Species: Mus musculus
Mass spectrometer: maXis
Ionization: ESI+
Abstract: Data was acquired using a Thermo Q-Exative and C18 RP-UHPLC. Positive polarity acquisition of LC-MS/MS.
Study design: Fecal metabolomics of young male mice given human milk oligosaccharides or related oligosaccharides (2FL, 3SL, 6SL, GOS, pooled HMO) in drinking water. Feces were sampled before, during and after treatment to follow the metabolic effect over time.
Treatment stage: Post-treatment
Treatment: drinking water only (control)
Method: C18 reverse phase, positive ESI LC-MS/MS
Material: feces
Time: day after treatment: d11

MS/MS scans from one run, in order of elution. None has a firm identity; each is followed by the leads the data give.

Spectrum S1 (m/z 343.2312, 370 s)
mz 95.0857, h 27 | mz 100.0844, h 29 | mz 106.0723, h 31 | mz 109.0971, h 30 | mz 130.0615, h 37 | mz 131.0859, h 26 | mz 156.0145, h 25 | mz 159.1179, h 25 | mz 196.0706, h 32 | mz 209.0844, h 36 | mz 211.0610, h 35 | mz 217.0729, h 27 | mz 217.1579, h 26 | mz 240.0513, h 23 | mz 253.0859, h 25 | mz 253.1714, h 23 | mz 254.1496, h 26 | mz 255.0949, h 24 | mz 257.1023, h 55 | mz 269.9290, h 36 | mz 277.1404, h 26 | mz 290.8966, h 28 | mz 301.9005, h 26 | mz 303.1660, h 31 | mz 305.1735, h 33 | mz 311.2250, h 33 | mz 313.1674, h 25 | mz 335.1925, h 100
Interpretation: Small ions: 131.0859 C10H11+, 95.0857 C7H11+. No confident formula. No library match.

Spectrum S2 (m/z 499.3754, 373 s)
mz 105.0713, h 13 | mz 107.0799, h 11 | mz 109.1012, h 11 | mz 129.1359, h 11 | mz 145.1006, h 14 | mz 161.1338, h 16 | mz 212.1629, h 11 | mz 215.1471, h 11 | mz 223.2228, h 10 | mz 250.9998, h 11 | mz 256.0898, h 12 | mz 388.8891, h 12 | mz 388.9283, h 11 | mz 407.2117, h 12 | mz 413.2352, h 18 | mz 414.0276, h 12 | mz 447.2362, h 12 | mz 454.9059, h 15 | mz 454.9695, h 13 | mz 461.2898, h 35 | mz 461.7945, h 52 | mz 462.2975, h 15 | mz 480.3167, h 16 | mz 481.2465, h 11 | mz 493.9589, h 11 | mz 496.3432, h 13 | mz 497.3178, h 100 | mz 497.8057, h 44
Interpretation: Small ions: 145.1006 C11H13+, 109.1012 C8H13+. No confident formula. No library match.

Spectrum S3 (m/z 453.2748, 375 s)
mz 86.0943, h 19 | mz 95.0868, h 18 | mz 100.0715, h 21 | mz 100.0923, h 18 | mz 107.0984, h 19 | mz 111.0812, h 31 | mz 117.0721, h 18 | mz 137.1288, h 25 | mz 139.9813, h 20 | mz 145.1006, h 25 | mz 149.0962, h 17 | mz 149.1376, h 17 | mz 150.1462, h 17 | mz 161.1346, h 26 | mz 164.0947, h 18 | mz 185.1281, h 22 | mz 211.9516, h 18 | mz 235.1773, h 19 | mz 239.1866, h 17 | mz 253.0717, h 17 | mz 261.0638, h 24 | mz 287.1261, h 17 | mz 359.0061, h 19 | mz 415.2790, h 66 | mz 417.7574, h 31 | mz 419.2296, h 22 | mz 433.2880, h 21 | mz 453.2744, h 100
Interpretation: Small ions: 149.0962 C10H13O+, 145.1006 C11H13+, 111.0812 C7H11O+. No confident formula. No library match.

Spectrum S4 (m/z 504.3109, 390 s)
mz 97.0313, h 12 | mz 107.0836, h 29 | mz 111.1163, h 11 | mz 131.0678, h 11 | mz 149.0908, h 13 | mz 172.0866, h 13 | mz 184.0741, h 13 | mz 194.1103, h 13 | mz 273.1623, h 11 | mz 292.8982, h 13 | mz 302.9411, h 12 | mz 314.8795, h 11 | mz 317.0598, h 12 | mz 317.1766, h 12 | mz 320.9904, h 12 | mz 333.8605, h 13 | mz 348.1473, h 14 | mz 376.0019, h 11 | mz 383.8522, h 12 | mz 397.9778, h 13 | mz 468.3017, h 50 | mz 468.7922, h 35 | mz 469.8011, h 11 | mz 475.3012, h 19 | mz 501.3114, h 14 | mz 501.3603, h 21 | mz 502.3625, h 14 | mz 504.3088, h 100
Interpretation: Small ions: 172.0866 C10H10N3+, 111.1163 C8H15+. No confident formula. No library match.

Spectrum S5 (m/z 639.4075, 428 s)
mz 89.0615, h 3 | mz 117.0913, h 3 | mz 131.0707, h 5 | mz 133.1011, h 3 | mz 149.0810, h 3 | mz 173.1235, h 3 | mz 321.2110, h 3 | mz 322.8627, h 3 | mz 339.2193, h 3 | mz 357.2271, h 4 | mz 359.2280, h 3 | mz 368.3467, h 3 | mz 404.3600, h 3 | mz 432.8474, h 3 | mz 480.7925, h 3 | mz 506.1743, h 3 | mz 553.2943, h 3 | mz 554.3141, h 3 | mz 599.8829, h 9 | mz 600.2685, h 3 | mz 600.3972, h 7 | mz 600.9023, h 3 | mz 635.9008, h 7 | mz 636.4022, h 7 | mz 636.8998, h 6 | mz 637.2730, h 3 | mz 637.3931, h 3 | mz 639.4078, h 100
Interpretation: Small ions: 133.1011 C10H13+, 131.0707 C6H11O3+, 117.0913 C6H13O2+. No confident formula. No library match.

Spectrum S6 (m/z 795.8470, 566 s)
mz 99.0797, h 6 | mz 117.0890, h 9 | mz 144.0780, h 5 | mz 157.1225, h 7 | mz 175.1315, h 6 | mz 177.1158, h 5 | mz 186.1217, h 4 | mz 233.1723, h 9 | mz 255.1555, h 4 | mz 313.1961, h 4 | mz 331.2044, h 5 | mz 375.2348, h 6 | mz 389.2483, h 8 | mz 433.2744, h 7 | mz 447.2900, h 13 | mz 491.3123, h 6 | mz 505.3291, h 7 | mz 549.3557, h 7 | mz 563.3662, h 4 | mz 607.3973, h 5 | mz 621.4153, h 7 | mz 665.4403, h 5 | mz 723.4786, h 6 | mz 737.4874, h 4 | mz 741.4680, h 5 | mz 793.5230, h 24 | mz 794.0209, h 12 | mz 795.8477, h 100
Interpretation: Small ions: 157.1225 C9H17O2+. No confident formula. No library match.

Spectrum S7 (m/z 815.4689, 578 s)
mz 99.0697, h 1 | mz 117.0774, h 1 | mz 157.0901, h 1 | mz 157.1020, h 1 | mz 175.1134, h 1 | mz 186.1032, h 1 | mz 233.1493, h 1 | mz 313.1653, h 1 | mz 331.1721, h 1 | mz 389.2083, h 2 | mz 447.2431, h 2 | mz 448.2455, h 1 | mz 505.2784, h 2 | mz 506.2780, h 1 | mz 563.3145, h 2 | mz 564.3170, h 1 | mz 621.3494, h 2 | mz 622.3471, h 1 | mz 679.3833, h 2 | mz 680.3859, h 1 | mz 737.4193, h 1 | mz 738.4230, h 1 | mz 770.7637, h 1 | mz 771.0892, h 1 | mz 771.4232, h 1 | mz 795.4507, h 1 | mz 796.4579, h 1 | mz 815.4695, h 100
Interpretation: Mass differences fit C6H6 to 737.4193. Small ions: 157.1020 C12H13+. No confident formula. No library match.

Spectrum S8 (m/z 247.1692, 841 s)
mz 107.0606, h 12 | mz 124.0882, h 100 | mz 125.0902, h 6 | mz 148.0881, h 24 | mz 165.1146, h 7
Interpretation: Tentative composition C16H23O2+. Confidence 0.54.
Peak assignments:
148.0881 C10H12O+•
